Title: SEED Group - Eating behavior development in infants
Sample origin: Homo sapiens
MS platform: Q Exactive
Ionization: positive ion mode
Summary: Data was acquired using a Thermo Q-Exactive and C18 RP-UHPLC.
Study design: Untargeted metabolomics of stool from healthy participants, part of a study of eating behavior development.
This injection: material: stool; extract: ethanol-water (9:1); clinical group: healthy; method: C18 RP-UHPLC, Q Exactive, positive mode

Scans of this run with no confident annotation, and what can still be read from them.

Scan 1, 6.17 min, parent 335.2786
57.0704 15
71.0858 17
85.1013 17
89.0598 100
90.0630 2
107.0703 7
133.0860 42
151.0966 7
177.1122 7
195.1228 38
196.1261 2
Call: [M+H]+ of C18H38O5; a weak lead is 2-[2-[2-(2-decoxyethoxy)ethoxy]ethoxy]ethanol, CCCCCCCCCCOCCOCCOCCOCCO or something close to it. Likely class: Organooxygen compounds.
Peak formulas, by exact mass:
- m/z 195.1228 C8H19O5+
- m/z 151.0966 C6H15O4+
- m/z 107.0703 C4H11O3+
- m/z 85.1013 C6H13+
- m/z 71.0858 C5H11+
- m/z 57.0704 C4H9+
Ranked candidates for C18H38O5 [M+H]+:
- 2-[2-[2-(2-decoxyethoxy)ethoxy]ethoxy]ethanol, CCCCCCCCCCOCCOCCOCCOCCO (70%)
- something else (30%)

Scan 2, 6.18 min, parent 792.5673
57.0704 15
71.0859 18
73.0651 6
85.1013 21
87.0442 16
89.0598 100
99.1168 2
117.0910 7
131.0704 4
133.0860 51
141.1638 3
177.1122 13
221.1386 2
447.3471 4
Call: Likely CCCCCCCCCCOCCOCCOCCOCCOCCOCCOCCOCCOCCOCCOCCOCCOCCOCCO or a close isomer (C38H78O15, [M+NH4]+). Likely class: Organooxygen compounds.
Peak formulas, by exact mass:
- m/z 177.1122 C8H17O4+
- m/z 131.0704 C6H11O3+
- m/z 117.0910 C6H13O2+
- m/z 89.0598 C4H9O2+
- m/z 87.0442 C4H7O2+
- m/z 85.1013 C6H13+
- m/z 73.0651 C4H9O+
- m/z 71.0859 C5H11+
- m/z 57.0704 C4H9+
Ranked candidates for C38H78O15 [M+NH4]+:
- CCCCCCCCCCOCCOCCOCCOCCOCCOCCOCCOCCOCCOCCOCCOCCOCCOCCO (71%)
- something else (29%)

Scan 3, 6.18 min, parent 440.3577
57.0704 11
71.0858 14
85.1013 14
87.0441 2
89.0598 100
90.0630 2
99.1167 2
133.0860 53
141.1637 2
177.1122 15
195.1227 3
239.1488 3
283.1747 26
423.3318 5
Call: [M+NH4]+ of C22H46O7; a weak lead is CCCCCCCCCCOCCOCCOCCOCCOCCOCCO or something close to it. Likely class: Organooxygen compounds.
Peak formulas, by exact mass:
- m/z 423.3318 C22H47O7+ (NH3 lost)
- m/z 283.1747 C12H27O7+
- m/z 177.1122 C8H17O4+
- m/z 89.0598 C4H9O2+
- m/z 85.1013 C6H13+
- m/z 71.0858 C5H11+
- m/z 57.0704 C4H9+
Ranked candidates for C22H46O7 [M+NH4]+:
- CCCCCCCCCCOCCOCCOCCOCCOCCOCCO (64%)
- CC(C)CCCCCCCOCCOCCOCCOCCOCCOCCO (6%)
- something else (30%)

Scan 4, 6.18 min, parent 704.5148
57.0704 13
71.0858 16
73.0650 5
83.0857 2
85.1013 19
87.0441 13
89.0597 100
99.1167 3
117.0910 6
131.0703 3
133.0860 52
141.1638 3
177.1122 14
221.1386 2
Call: [M+NH4]+ of C34H70O13; a weak lead is CCCCCCCCCCOCCOCCOCCOCCOCCOCCOCCOCCOCCOCCOCCOCCO or something close to it. Likely class: Organooxygen compounds.
Peak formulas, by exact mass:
- m/z 177.1122 C8H17O4+
- m/z 117.0910 C6H13O2+
- m/z 89.0597 C4H9O2+
- m/z 87.0441 C4H7O2+
- m/z 85.1013 C6H13+
- m/z 73.0650 C4H9O+
- m/z 71.0858 C5H11+
- m/z 57.0704 C4H9+
Ranked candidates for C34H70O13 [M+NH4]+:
- CCCCCCCCCCOCCOCCOCCOCCOCCOCCOCCOCCOCCOCCOCCOCCO (58%)
- something else (42%)

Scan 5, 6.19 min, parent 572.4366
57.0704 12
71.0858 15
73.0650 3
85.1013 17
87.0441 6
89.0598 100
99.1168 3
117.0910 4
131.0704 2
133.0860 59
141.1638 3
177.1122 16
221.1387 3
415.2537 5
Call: [M+NH4]+ of C28H58O10; a weak lead is CCCCCCCCCCOCCOCCOCCOCCOCCOCCOCCOCCOCCO or something close to it. Likely class: Organooxygen compounds.
Peak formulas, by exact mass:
- m/z 415.2537 C18H39O10+
- m/z 177.1122 C8H17O4+
- m/z 89.0598 C4H9O2+
- m/z 87.0441 C4H7O2+
- m/z 85.1013 C6H13+
- m/z 71.0858 C5H11+
- m/z 57.0704 C4H9+
Ranked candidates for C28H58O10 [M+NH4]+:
- CCCCCCCCCCOCCOCCOCCOCCOCCOCCOCCOCCOCCO (54%)
- CC(C)CCCCCCCOCCOCCOCCOCCOCCOCCOCCOCCOCCO (4%)
- something else (42%)

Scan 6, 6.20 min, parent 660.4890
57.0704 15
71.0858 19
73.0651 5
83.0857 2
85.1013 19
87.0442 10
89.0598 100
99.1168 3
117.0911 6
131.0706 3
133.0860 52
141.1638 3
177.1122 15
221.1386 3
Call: [M+NH4]+ of C32H66O12; a weak lead is CCCCCCCCCCOCCOCCOCCOCCOCCOCCOCCOCCOCCOCCOCCO or something close to it. Likely class: Organooxygen compounds.
Peak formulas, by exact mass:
- m/z 177.1122 C8H17O4+
- m/z 117.0911 C6H13O2+
- m/z 89.0598 C4H9O2+
- m/z 87.0442 C4H7O2+
- m/z 85.1013 C6H13+
- m/z 73.0651 C4H9O+
- m/z 71.0858 C5H11+
- m/z 57.0704 C4H9+
Ranked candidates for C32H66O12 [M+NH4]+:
- CCCCCCCCCCOCCOCCOCCOCCOCCOCCOCCOCCOCCOCCOCCO (61%)
- something else (39%)

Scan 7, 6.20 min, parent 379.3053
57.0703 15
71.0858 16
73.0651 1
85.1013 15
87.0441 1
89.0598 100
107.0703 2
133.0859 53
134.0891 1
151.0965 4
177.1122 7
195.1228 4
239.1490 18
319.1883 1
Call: [M+H]+ of C20H42O6; a weak lead is 2-[2-[2-[2-(2-decoxyethoxy)ethoxy]ethoxy]ethoxy]ethanol, CCCCCCCCCCOCCOCCOCCOCCOCCO or something close to it. Likely class: Organooxygen compounds.
Peak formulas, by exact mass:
- m/z 239.1490 C10H23O6+
- m/z 177.1122 C8H17O4+
- m/z 151.0965 C6H15O4+
- m/z 89.0598 C4H9O2+
- m/z 85.1013 C6H13+
- m/z 71.0858 C5H11+
- m/z 57.0703 C4H9+
Ranked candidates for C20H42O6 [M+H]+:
- 2-[2-[2-[2-(2-decoxyethoxy)ethoxy]ethoxy]ethoxy]ethanol, CCCCCCCCCCOCCOCCOCCOCCOCCO (63%)
- CCCCCCC(C)CCOCCOCCOCCOCCOCCO (3%)
- something else (34%)

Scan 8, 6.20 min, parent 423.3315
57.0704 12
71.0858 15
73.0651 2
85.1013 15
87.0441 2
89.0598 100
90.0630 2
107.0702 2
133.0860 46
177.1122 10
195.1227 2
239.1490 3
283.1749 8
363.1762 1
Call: [M+H]+ of C22H46O7; a weak lead is CCCCCCCCCCOCCOCCOCCOCCOCCOCCO or something close to it. Likely class: Organooxygen compounds.
Peak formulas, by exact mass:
- m/z 283.1749 C12H27O7+
- m/z 177.1122 C8H17O4+
- m/z 89.0598 C4H9O2+
- m/z 85.1013 C6H13+
- m/z 71.0858 C5H11+
- m/z 57.0704 C4H9+
Ranked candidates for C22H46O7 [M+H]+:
- CCCCCCCCCCOCCOCCOCCOCCOCCOCCO (60%)
- something else (40%)

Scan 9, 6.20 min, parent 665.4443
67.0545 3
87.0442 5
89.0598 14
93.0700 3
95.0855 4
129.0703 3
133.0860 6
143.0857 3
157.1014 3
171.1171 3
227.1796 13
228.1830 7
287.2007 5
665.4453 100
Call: [M+Na]+ of C32H66O12; a weak lead is CCCCCCCCCCOCCOCCOCCOCCOCCOCCOCCOCCOCCOCCOCCO or something close to it. Likely class: Organooxygen compounds. This ion alone may not settle the call.
Peak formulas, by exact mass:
- m/z 665.4453 C32H66NaO12+ precursor
- m/z 287.2007 C19H27O2+
- m/z 227.1796 C17H23+
- m/z 171.1171 C13H15+
- m/z 157.1014 C12H13+
- m/z 143.0857 C11H11+
- m/z 129.0703 C10H9+
- m/z 95.0855 C7H11+
- m/z 93.0700 C7H9+
- m/z 89.0598 C4H9O2+
- m/z 87.0442 C4H7O2+
- m/z 67.0545 C5H7+

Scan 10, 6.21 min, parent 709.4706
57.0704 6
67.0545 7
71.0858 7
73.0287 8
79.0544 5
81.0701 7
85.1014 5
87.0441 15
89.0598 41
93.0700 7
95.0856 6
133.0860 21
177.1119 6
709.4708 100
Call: Ion C34H70NaO13+, likely [M+Na]+ of C34H70O13; structure open. Likely class: Organooxygen compounds. This ion alone may not settle the call.
Peak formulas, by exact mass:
- m/z 709.4708 C34H70NaO13+ precursor
- m/z 177.1119 C8H17O4+
- m/z 95.0856 C7H11+
- m/z 93.0700 C7H9+
- m/z 89.0598 C4H9O2+
- m/z 87.0441 C4H7O2+
- m/z 85.1014 C6H13+
- m/z 81.0701 C6H9+
- m/z 79.0544 C6H7+
- m/z 73.0287 C3H5O2+
- m/z 71.0858 C5H11+
- m/z 67.0545 C5H7+
- m/z 57.0704 C4H9+

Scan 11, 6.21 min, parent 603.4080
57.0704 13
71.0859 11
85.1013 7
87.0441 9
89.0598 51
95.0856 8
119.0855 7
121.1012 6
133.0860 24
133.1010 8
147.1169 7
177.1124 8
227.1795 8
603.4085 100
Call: Best ion formula, uncertain: C32H59O10+. This ion alone may not settle the call.
Peak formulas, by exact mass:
- m/z 603.4085 C32H59O10+ precursor
- m/z 227.1795 C17H23+
- m/z 177.1124 C8H17O4+
- m/z 147.1169 C11H15+
- m/z 121.1012 C9H13+
- m/z 119.0855 C9H11+
- m/z 95.0856 C7H11+
- m/z 89.0598 C4H9O2+
- m/z 87.0441 C4H7O2+
- m/z 85.1013 C6H13+
- m/z 71.0859 C5H11+
- m/z 57.0704 C4H9+

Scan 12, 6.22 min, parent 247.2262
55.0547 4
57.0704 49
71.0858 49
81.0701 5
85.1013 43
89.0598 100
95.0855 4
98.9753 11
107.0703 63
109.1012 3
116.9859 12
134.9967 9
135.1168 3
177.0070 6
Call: [M+H]+ of C14H30O3; a weak lead is 2-(2-decoxyethoxy)ethanol, CCCCCCCCCCOCCOCCO or something close to it. Likely class: Organooxygen compounds.
Peak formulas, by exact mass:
- m/z 107.0703 C4H11O3+
- m/z 95.0855 C7H11+
- m/z 85.1013 C6H13+
- m/z 81.0701 C6H9+
- m/z 71.0858 C5H11+
- m/z 57.0704 C4H9+
Ranked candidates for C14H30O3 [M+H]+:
- 2-(2-decoxyethoxy)ethanol, CCCCCCCCCCOCCOCCO (68%)
- something else (32%)

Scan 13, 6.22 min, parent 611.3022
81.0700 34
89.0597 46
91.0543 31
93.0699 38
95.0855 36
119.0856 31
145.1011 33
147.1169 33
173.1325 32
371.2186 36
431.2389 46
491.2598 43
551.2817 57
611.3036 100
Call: Losses from the precursor: C2H4O2 to 551.2817, C6H12O6 to 431.2389. By mass alone: 173.1325 C13H17+, 147.1169 C11H15+, 145.1011 C11H13+, 119.0856 C9H11+, 95.0855 C7H11+, 93.0699 C7H9+, 91.0543 C7H7+, 89.0597 C4H9O2+, 81.0700 C6H9+. Often a marker: 91.0543 (benzyl or tropylium), 89.0597 (polyethylene glycol unit); isomers are possible. Formula candidates: C26H47N2O14+ (100% of fragment height). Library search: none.

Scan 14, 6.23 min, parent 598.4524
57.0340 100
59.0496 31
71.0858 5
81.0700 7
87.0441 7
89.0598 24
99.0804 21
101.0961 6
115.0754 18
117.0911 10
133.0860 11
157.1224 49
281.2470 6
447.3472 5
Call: Ion C30H64NO10+, likely [M+NH4]+ of C30H60O10; structure open.
Peak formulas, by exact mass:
- m/z 281.2470 C18H33O2+
- m/z 157.1224 C9H17O2+
- m/z 117.0911 C6H13O2+
- m/z 115.0754 C6H11O2+
- m/z 101.0961 C6H13O+
- m/z 99.0804 C6H11O+
- m/z 89.0598 C4H9O2+
- m/z 87.0441 C4H7O2+
- m/z 81.0700 C6H9+
- m/z 71.0858 C5H11+
- m/z 59.0496 C3H7O+
- m/z 57.0340 C3H5O+
Ranked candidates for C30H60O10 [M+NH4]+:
- C=CCOCC(C)OCC(C)OCC(C)OCC(C)OCC(C)OCC(C)OCC(C)OCC(C)OCC(C)O (in silico) (7%)
- C=CCOC(C)COC(C)COC(C)COC(C)COC(C)COC(C)COC(C)COC(C)COC(C)CO (in silico) (4%)
- something else (89%)

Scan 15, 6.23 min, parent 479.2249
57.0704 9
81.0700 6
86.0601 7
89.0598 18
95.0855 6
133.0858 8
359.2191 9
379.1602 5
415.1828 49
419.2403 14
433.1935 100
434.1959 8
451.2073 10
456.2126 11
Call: By mass alone: 95.0855 C7H11+, 89.0598 C4H9O2+, 86.0601 C4H8NO+, 81.0700 C6H9+, 57.0704 C4H9+. Often a marker: 89.0598 (polyethylene glycol unit); isomers are possible. No formula scored well. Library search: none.

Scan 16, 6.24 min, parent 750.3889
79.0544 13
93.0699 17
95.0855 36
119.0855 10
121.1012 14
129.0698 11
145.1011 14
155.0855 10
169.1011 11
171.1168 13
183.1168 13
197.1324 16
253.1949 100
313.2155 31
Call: Formula candidates: C35H60NO16+ (96% of fragment height). If right, neutral C35H56O16, [M+NH4]+. If C35H60NO16+: peaks explained: 313.2155 C21H29O2+, 253.1949 C19H25+, 197.1324 C15H17+, 183.1168 C14H15+, 171.1168 C13H15+, 169.1011 C13H13+, 155.0855 C12H11+, 145.1011 C11H13+, 129.0698 C10H9+, 121.1012 C9H13+, 119.0855 C9H11+, 95.0855 C7H11+, 93.0699 C7H9+, 79.0544 C6H7+. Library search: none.

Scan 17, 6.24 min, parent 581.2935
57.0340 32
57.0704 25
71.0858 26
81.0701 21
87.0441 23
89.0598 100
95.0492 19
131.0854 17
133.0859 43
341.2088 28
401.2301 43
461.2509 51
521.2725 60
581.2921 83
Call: Losses from the precursor: C2H4O2 to 521.2725, C6H12O6 to 401.2301. By mass alone: 131.0854 C10H11+, 89.0598 C4H9O2+, 87.0441 C4H7O2+, 81.0701 C6H9+, 71.0858 C5H11+, 57.0704 C4H9+, 57.0340 C3H5O+. Often a marker: 89.0598 (polyethylene glycol unit); isomers are possible. Formula candidates: C28H46NaO11+ (100% of fragment height). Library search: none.

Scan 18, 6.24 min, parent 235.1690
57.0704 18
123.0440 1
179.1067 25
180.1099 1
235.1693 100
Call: Likely 3,5-Ditert-butyl-4-hydroxybenzaldehyde, CC(C)(C)c1cc(C=O)cc(C(C)(C)C)c1O (C15H22O2, [M+H]+).
Peak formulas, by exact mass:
- m/z 235.1693 C15H23O2+ precursor
- m/z 179.1067 C11H15O2+ from *c1cc(C=O)cc(C(C)(C)C)c1O
- m/z 123.0440 C7H7O2+
- m/z 57.0704 C4H9+ from *C(C)(C)C
Ranked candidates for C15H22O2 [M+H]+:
- 3,5-Ditert-butyl-4-hydroxybenzaldehyde, CC(C)(C)c1cc(C=O)cc(C(C)(C)C)c1O (88%)
- 3,5-Di-tert-butylsalicylaldehyde, CC(C)(C)c1cc(C=O)c(O)c(C(C)(C)C)c1 (6%)
- something else (6%)

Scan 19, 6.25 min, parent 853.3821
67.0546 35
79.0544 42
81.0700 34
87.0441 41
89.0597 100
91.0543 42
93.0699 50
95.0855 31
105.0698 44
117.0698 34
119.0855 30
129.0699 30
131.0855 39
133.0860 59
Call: By mass alone: 131.0855 C10H11+, 129.0699 C10H9+, 119.0855 C9H11+, 117.0698 C9H9+, 105.0698 C8H9+, 95.0855 C7H11+, 93.0699 C7H9+, 91.0543 C7H7+, 89.0597 C4H9O2+, 87.0441 C4H7O2+, 81.0700 C6H9+, 79.0544 C6H7+, 67.0546 C5H7+. Often a marker: 91.0543 (benzyl or tropylium), 89.0597 (polyethylene glycol unit); isomers are possible. No formula scored well. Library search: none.

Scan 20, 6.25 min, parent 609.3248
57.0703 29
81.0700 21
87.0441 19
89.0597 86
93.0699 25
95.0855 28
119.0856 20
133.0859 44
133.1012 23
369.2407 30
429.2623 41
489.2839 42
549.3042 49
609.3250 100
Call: Losses from the precursor: C2H4O2 to 549.3042, C6H12O6 to 429.2623. By mass alone: 119.0856 C9H11+, 95.0855 C7H11+, 93.0699 C7H9+, 89.0597 C4H9O2+, 87.0441 C4H7O2+, 81.0700 C6H9+, 57.0703 C4H9+. Often a marker: 89.0597 (polyethylene glycol unit); isomers are possible. Formula candidates: C32H49O11+ (100% of fragment height). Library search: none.

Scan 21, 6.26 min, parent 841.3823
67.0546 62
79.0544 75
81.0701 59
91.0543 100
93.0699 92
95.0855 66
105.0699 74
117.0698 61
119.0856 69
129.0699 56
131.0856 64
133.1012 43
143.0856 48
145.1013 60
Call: By mass alone: 145.1013 C11H13+, 143.0856 C11H11+, 131.0856 C10H11+, 129.0699 C10H9+, 119.0856 C9H11+, 117.0698 C9H9+, 105.0699 C8H9+, 95.0855 C7H11+, 93.0699 C7H9+, 91.0543 C7H7+, 81.0701 C6H9+, 79.0544 C6H7+, 67.0546 C5H7+. Often a marker: 91.0543 (benzyl or tropylium); isomers are possible. No formula scored well. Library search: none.

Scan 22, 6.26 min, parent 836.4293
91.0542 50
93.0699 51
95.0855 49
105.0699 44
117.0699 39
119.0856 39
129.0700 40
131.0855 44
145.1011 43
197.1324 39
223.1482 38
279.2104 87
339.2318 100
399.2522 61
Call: By mass alone: 145.1011 C11H13+, 131.0855 C10H11+, 129.0700 C10H9+, 119.0856 C9H11+, 117.0699 C9H9+, 105.0699 C8H9+, 95.0855 C7H11+, 93.0699 C7H9+, 91.0542 C7H7+. Often a marker: 91.0542 (benzyl or tropylium); isomers are possible. No formula scored well. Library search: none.

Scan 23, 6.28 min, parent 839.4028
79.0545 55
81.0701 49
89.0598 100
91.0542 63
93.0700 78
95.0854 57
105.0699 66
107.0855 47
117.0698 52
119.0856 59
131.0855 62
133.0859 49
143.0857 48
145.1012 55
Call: By mass alone: 145.1012 C11H13+, 143.0857 C11H11+, 131.0855 C10H11+, 119.0856 C9H11+, 117.0698 C9H9+, 107.0855 C8H11+, 105.0699 C8H9+, 95.0854 C7H11+, 93.0700 C7H9+, 91.0542 C7H7+, 89.0598 C4H9O2+, 81.0701 C6H9+, 79.0545 C6H7+. Often a marker: 91.0542 (benzyl or tropylium), 89.0598 (polyethylene glycol unit); isomers are possible. No formula scored well. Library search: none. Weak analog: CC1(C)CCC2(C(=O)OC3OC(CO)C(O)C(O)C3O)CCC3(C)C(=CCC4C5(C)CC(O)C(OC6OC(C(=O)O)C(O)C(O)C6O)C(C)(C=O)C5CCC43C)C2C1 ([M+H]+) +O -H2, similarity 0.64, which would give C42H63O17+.

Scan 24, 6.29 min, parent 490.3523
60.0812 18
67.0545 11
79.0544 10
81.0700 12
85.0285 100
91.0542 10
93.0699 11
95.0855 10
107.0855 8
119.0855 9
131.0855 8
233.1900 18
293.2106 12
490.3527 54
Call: Tentatively the lipid CAR 22:5;O (C29H47NO5, [M+H]+).
Peak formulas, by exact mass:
- m/z 490.3527 C29H48NO5+ precursor
- m/z 293.2106 C18H29O3+
- m/z 233.1900 C16H25O+
- m/z 131.0855 C10H11+
- m/z 119.0855 C9H11+
- m/z 107.0855 C8H11+
- m/z 95.0855 C7H11+
- m/z 93.0699 C7H9+
- m/z 91.0542 C7H7+
- m/z 85.0285 C4H5O2+
- m/z 81.0700 C6H9+
- m/z 79.0544 C6H7+
- m/z 67.0545 C5H7+
- m/z 60.0812 C3H10N+

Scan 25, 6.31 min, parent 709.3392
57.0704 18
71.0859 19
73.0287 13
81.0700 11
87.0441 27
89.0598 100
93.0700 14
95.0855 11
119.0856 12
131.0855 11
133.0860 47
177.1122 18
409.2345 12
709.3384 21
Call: By mass alone: 131.0855 C10H11+, 119.0856 C9H11+, 95.0855 C7H11+, 93.0700 C7H9+, 89.0598 C4H9O2+, 87.0441 C4H7O2+, 81.0700 C6H9+, 73.0287 C3H5O2+, 71.0859 C5H11+, 57.0704 C4H9+. Often a marker: 89.0598 (polyethylene glycol unit); isomers are possible. Formula candidates: C31H53N2O16+ (100% of fragment height); C29H58O17P+ (100% of fragment height); C36H53O14+ (96% of fragment height). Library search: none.

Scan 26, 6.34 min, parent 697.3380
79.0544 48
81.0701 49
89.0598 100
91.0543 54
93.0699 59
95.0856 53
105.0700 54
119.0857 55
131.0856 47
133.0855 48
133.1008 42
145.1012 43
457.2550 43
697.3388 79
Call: By mass alone: 145.1012 C11H13+, 131.0856 C10H11+, 119.0857 C9H11+, 105.0700 C8H9+, 95.0856 C7H11+, 93.0699 C7H9+, 91.0543 C7H7+, 89.0598 C4H9O2+, 81.0701 C6H9+, 79.0544 C6H7+. Often a marker: 91.0543 (benzyl or tropylium), 89.0598 (polyethylene glycol unit); isomers are possible. Formula candidates: C42H49O9+ (100% of fragment height). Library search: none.

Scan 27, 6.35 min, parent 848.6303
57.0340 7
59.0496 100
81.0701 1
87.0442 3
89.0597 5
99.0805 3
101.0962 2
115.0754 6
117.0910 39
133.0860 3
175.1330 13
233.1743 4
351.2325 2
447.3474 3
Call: Likely CC(O)COC(C)COC(C)COC(C)COC(C)COC(C)COC(C)COC(C)COC(C)COC(C)COC(C)COC(C)COC(C)COC(C)CO (C42H86O15, [M+NH4]+). Likely class: Organooxygen compounds.
Peak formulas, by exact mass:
- m/z 175.1330 C9H19O3+
- m/z 117.0910 C6H13O2+
- m/z 115.0754 C6H11O2+
- m/z 89.0597 C4H9O2+ from *COC(C)CO
- m/z 59.0496 C3H7O+
- m/z 57.0340 C3H5O+
Ranked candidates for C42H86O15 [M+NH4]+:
- CC(O)COC(C)COC(C)COC(C)COC(C)COC(C)COC(C)COC(C)COC(C)COC(C)COC(C)COC(C)COC(C)COC(C)CO (78%)
- something else (22%)

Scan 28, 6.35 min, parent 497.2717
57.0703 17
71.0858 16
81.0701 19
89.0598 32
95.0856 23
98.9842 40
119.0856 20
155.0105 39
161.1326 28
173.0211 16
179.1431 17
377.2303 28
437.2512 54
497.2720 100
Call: Ion C24H42NaO9+, likely [M+Na]+ of C24H42O9; structure open.
Peak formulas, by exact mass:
- m/z 497.2720 C24H42NaO9+ precursor
- m/z 437.2512 C22H38NaO7+ (C2H4O2 lost)
- m/z 377.2303 C20H34NaO5+
- m/z 179.1431 C12H19O+
- m/z 161.1326 C12H17+
- m/z 119.0856 C9H11+
- m/z 95.0856 C7H11+
- m/z 89.0598 C4H9O2+
- m/z 81.0701 C6H9+
- m/z 71.0858 C5H11+
- m/z 57.0703 C4H9+

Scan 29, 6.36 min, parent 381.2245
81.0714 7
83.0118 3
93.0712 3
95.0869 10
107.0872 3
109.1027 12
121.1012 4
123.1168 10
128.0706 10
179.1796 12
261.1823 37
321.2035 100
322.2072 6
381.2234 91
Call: Ion C19H34NaO6+, likely [M+Na]+ of C19H34O6; structure open. A better scan would help confirm this.
Peak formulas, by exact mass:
- m/z 381.2234 C19H34NaO6+ precursor
- m/z 321.2035 C17H30NaO4+ (C2H4O2 lost)
- m/z 261.1823 C15H26NaO2+
- m/z 179.1796 C13H23+
- m/z 123.1168 C9H15+
